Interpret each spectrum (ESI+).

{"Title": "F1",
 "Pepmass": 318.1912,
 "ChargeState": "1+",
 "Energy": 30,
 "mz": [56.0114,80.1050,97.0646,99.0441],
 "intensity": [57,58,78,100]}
Ion formula probably C15H28NO6+. A better scan would help confirm this. Estimated probability 0.85. RT 660 s.
Peaks:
- 97.0646 C6H9O+
- 99.0441 C5H7O2+

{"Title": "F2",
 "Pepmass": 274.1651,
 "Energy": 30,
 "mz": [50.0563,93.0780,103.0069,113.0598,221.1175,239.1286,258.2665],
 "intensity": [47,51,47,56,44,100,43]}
Composition C13H24NO5+; not identified further. A better scan would help confirm this. RT 660 s.

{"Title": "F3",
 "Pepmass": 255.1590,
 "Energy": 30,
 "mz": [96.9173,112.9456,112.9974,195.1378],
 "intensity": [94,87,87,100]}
Ion formula probably C14H23O4+. A better scan would help confirm this. Some main peaks are unassigned, so the spectrum may be mixed. The spectrum may be mixed. RT 660 s.

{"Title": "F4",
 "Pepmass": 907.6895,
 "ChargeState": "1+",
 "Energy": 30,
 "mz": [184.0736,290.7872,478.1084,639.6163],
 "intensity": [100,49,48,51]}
A weak lead: PC 44:6, C52H92NO8P, [M+NH4]+. Estimated probability 0.62. RT 661 s.
Peaks:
- 184.0736 C5H15NO4P+
- 639.6163 C43H79N2O+

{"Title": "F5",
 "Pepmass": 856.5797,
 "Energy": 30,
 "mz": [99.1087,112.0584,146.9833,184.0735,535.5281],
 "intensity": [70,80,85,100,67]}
Composition C48H84NNaO8P+; not identified further. A better scan would help confirm this. RT 661 s.

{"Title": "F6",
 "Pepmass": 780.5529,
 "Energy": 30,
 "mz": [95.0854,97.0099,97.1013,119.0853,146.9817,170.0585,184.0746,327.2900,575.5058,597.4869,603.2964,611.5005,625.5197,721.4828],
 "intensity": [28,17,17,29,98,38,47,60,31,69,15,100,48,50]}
Probably PC 34:2, C42H80NO8P, as [M+Na]+. This ion alone may not settle the call. Estimated probability 0.85. RT 661 s.
Peaks:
- 95.0854 C7H11+
- 97.1013 C7H13+
- 119.0853 C9H11+
- 146.9817 C2H5NaO4P+
- 184.0746 C12H10NO+
- 575.5058 C40H65NO+•
- 597.4869 C39H65O4+
- 625.5197 C41H69O4+

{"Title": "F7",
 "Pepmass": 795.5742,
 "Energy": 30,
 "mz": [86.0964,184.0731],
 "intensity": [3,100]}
Ion formula probably C45H81NO8P+. RT 662 s.

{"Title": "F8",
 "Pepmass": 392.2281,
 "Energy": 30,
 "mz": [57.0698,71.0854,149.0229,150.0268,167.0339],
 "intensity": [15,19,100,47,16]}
Ion formula probably C18H34NO8+. The call may need more than this one scan. Estimated probability 0.73. The spectrum may be mixed. RT 662 s.
Peaks:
- 57.0698 C4H9+
- 71.0854 C5H11+
- 149.0229 C8H5O3+
- 167.0339 C8H7O4+

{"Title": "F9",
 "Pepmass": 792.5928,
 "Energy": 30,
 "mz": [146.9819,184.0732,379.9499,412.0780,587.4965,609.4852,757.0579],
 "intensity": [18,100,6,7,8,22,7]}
Probably PC O-38:6, C46H82NO7P, as [M+H]+. Estimated probability 0.87. The spectrum may be mixed. RT 662 s.
Peaks:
- 184.0732 C5H15NO4P+

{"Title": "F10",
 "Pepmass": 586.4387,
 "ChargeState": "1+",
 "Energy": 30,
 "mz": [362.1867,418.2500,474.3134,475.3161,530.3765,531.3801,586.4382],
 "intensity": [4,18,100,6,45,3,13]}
Likely formula C36H60NO3P ([M+H]+, ion C36H61NO3P+). Likely class: Benzene and substituted derivatives. Estimated probability 0.81. RT 663 s.
Peaks:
- 418.2500 C24H37NO3P+
- 474.3134 C28H45NO3P+
- 586.4382 C36H61NO3P+ precursor
Candidates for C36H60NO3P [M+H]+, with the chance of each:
- 11% CCCCN(CCCC)P(=O)(Oc1ccc(C(C)(C)C)cc1C(C)(C)C)Oc1ccc(C(C)(C)C)cc1C(C)(C)C (in silico)
- 3% CC(C)(C)c1cc(C(C)(C)C)c(OP(N)(=O)Oc2c(C(C)(C)C)cc(C(C)(C)C)cc2C(C)(C)C)c(C(C)(C)C)c1 (in silico)
- 86% other

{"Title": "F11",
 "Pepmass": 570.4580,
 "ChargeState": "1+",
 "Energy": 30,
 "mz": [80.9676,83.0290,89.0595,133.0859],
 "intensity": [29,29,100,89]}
Likely formula C29H60O9 ([M+NH4]+, ion C29H64NO9+). A better scan would help confirm this. Estimated probability 0.81. RT 663 s.
Peaks:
- 89.0595 C4H9O2+
- 133.0859 C6H13O3+
Candidates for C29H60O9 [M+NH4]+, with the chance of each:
- 30% CCCCCCCCCCCCCOCCOCCOCCOCCOCCOCCOCCOCCO
- 4% CCCCCCCCCCCC(C)OCCOCCOCCOCCOCCOCCOCCOCCO
- 3% CC(C)CCCCCCCCCCOCCOCCOCCOCCOCCOCCOCCOCCO
- 63% other

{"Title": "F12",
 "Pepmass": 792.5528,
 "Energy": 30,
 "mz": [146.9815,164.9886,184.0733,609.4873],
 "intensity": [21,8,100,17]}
Ion formula probably C45H79NO8P+. A better scan would help confirm this. Estimated probability 0.83. RT 663 s.
Peaks:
- 184.0733 C5H15NO4P+
- 609.4873 C40H65O4+

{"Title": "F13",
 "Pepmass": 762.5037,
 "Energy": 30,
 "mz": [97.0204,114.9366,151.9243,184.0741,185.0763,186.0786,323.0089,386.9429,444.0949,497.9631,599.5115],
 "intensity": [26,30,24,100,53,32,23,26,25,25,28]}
Composition C41H74NNaO8P+; not identified further. This ion alone may not settle the call. RT 663 s.

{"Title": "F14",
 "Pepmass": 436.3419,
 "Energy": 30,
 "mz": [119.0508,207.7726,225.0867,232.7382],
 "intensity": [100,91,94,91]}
Ion formula probably C26H46NO4+. A better scan would help confirm this. Some main peaks are unassigned, so the spectrum may be mixed. The spectrum may be mixed. RT 664 s.

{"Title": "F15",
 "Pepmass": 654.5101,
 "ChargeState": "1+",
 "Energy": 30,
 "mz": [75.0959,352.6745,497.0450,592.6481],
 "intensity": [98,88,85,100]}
Ion formula probably C41H68NO5+. A better scan would help confirm this. Some main peaks are unassigned, so the spectrum may be mixed. RT 664 s.

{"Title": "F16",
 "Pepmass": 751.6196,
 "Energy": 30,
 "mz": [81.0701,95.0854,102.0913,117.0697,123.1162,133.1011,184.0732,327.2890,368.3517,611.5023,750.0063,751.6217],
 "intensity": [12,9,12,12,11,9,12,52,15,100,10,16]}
Small ions: 133.1011 C10H13+, 123.1162 C9H15+, 117.0697 C9H9+, 102.0913 C5H12NO+, 95.0854 C7H11+, 81.0701 C6H9+. RT 664 s.

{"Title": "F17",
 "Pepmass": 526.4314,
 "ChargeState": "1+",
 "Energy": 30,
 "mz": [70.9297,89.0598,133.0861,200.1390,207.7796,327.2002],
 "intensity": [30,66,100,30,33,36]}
Likely formula C27H56O8 ([M+NH4]+, ion C27H60NO8+). Likely class: Organooxygen compounds. Estimated probability 0.89. RT 665 s.
Peaks:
- 327.2002 C14H31O8+
Candidates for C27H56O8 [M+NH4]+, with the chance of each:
- 18% CCCCCCCCCCCCCOCCOCCOCCOCCOCCOCCOCCO
- 4% CC(C)CCCCCCCCCCOCCOCCOCCOCCOCCOCCOCCO
- 3% CCCCCCCCCCCC(C)OCCOCCOCCOCCOCCOCCOCCO (in silico)
- 75% other

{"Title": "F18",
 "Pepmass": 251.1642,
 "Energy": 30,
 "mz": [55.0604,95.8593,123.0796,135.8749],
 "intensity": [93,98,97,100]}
Ion formula probably C15H23O3+. A better scan would help confirm this. Some main peaks are unassigned, so the spectrum may be mixed. RT 665 s.

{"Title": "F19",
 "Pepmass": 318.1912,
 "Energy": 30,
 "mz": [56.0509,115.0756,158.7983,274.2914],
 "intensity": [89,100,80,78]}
Ion formula probably C15H28NO6+. A better scan would help confirm this. RT 666 s.

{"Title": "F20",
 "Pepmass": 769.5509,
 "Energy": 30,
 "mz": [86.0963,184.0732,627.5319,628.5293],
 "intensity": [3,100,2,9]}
Ion formula probably C42H78N2O8P+. Likely class: Glycerophospholipids. Estimated probability 0.72. RT 667 s.
Peaks:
- 184.0732 C5H15NO4P+
- 628.5293 C40H70NO4+

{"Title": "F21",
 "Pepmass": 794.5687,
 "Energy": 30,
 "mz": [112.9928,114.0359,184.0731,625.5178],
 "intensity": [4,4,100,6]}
Likely formula C45H80NO8P ([M+H]+, ion C45H81NO8P+). Likely class: Glycerophospholipids. Estimated probability 0.73. RT 668 s.
Peaks:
- 184.0731 C5H15NO4P+
- 625.5178 C41H69O4+

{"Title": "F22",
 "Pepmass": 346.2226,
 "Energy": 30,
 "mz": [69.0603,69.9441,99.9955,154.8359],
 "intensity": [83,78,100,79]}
Ion formula probably C17H32NO6+. A better scan would help confirm this. Some main peaks are unassigned, so the spectrum may be mixed. The spectrum may be mixed. RT 668 s.

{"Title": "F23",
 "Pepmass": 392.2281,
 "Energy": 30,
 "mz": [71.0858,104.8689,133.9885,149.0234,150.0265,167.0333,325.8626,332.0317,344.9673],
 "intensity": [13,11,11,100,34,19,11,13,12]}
Tentatively CCC=CCC1C(CC(=O)O)CCC1OC1OC(CO)C(O)C(O)C1O or a related isomer (C18H30O8, [M+NH4]+). The call may need more than this one scan. Estimated probability 0.51. The spectrum may be mixed. RT 668 s.
Peaks:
- 71.0858 C5H11+
- 149.0234 C8H5O3+
- 167.0333 C8H7O4+
Candidates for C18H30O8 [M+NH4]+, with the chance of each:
- 27% CCC=CCC1C(CC(=O)O)CCC1OC1OC(CO)C(O)C(O)C1O
- 4% CCC=CCC1CCC(OC2OC(CO)C(O)C(O)C2O)C1CC(=O)O
- 69% other

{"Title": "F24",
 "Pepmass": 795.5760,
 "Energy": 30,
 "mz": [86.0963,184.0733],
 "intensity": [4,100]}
A weak lead: PS 35:1, C41H78NO10P, [M+NH4]+. The selected precursor is its M+2 isotope peak. Estimated probability 0.56. RT 668 s.

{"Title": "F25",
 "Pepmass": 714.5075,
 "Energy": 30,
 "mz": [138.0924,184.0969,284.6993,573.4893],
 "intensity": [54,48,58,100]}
Ion formula probably C39H73NO8P+. RT 668 s.

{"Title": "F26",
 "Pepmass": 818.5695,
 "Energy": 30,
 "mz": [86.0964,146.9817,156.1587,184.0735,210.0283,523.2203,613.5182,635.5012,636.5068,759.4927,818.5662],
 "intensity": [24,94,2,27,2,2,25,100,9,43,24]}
Ion formula probably C45H82NNaO8P+. Likely class: Glycerophospholipids. Estimated probability 0.61. RT 669 s.
Peaks:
- 86.0964 C5H12N+
- 146.9817 C2H5NaO4P+
- 613.5182 C40H69O4+
- 759.4927 C42H73NaO8P+
- 818.5662 C45H82NNaO8P+ precursor

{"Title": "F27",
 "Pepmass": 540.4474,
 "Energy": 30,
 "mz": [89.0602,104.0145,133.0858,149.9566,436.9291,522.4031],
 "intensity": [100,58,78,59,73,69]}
Ion formula probably C28H62NO8+. A better scan would help confirm this. RT 669 s.

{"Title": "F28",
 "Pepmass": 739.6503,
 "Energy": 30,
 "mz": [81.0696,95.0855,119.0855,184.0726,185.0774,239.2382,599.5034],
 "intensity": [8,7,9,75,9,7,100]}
Small ions: 119.0855 C9H11+, 95.0855 C7H11+, 81.0696 C6H9+. RT 670 s.

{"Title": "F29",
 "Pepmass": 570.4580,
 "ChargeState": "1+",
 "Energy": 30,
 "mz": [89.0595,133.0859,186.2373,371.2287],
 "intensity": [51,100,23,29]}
Likely formula C29H60O9 ([M+NH4]+, ion C29H64NO9+). Likely class: Organooxygen compounds. A better scan would help confirm this. Estimated probability 0.86. RT 670 s.
Peaks:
- 89.0595 C4H9O2+
- 133.0859 C6H13O3+
Candidates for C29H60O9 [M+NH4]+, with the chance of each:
- 29% CCCCCCCCCCCCCOCCOCCOCCOCCOCCOCCOCCOCCO
- 4% CC(C)CCCCCCCCCCOCCOCCOCCOCCOCCOCCOCCOCCO
- 3% CCCCCCCCCCCCOCC(C)OCCOCCOCCOCCOCCOCCOCCO
- 64% other

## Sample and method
Species: Caenorhabditis elegans
MS platform: Thermo Orbitrap ID-X Tribrid
Sample metadata: material: whole worms (day 1 adults); time: day 1 adult; method: positive mode lipidomics, C18; genotype: wild type; medium: NGM plates with OP50, 51 mM NaCl; chromatography: Reversed phase; Thermo Accucore Vanquish C18+ UHPLC (100 x 2.1mm, 1.5um)
Title: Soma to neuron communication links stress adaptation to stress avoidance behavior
